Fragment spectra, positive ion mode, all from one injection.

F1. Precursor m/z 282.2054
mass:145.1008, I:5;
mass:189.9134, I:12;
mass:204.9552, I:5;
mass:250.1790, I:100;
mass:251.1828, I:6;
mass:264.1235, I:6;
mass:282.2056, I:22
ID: Neutral losses: CH4O to 250.1790. Ranked ion formulas (unconfirmed): C16H28NO3+, score 0.34. Observed at 795 s.

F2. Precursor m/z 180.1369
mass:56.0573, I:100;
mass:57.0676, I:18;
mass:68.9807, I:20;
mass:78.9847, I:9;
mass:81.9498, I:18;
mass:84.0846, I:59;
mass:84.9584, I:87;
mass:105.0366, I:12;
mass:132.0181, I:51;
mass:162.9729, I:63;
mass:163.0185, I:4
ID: Composition C9H19NNaO+; not identified further. This ion alone may not settle the call. Much of the strong signal is not assigned to this ion. Observed at 782 s.

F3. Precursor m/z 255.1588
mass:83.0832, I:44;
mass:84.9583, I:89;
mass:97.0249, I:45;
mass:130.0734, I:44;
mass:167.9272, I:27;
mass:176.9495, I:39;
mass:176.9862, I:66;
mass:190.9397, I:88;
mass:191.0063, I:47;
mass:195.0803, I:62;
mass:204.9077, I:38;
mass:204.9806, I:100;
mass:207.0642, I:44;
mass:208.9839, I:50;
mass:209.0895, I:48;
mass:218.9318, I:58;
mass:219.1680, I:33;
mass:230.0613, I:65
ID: Best ion formula, uncertain: C14H23O4+. A better scan would help confirm this. Much of the strong signal is not assigned to this ion. Observed at 770 s.

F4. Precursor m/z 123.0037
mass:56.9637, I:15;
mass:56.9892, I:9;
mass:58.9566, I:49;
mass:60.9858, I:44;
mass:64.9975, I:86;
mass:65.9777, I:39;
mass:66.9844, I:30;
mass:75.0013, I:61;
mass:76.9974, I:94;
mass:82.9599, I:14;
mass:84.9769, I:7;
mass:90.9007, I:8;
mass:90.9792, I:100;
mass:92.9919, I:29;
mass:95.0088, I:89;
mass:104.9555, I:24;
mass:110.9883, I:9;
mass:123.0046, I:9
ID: Neutral losses: CO to 95.0088, CH2O2 to 76.9974, CH4S to 75.0013. Observed at 792 s.

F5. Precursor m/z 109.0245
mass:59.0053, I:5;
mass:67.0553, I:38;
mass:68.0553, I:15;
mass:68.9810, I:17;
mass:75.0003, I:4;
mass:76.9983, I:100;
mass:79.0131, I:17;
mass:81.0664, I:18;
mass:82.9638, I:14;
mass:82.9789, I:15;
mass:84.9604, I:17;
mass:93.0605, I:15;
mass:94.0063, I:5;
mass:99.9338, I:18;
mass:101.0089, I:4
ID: Neutral losses: CH2O to 79.0131, CH4O to 76.9983. Observed at 793 s.

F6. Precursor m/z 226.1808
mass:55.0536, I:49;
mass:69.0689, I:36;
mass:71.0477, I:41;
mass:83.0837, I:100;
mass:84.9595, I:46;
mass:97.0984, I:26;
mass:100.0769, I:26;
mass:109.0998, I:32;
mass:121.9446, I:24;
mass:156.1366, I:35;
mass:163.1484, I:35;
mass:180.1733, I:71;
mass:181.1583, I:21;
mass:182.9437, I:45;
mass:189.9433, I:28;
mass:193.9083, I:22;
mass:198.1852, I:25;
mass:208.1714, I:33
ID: Composition C13H24NO2+; not identified further. Estimated probability 0.95. Observed at 793 s.
Fragment ions: 55.0536 = C4H7+; 69.0689 = C5H9+; 71.0477 = C4H7O+; 100.0769 = C5H10NO+; 109.0998 = C8H13+; 163.1484 = C12H19+; 180.1733 = C12H22N+; 181.1583 = C12H21O+; 198.1852 = C12H24NO+; 208.1714 = C13H22NO+

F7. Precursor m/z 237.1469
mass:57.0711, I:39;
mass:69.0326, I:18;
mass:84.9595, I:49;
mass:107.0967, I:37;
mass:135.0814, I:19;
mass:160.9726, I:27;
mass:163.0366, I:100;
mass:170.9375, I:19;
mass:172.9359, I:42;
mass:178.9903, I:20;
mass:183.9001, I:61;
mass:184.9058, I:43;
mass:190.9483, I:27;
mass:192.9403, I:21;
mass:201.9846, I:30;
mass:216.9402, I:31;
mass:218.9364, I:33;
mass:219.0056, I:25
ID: Unassigned. Observed at 792 s.

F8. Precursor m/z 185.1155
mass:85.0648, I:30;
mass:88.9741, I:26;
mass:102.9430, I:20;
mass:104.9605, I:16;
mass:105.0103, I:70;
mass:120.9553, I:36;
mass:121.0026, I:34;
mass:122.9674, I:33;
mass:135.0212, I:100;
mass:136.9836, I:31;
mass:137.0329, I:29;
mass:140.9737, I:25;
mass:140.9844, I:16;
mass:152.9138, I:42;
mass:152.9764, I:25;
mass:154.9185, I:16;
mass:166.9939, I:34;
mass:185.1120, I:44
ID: No confident match or formula. Observed at 787 s.

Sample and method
Acquired on: 6545 Q-TOF LC/MS
Study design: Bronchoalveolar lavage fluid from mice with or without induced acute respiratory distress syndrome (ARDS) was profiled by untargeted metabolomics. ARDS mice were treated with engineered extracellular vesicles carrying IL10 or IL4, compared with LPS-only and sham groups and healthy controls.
Run type: blank
Data set: Metadata upload MSV000089900 -GNPS - Untargeted metabolomics of mice BALF (treatment of ARDS with engineered EVs) (POSITIVE mode)
Tags: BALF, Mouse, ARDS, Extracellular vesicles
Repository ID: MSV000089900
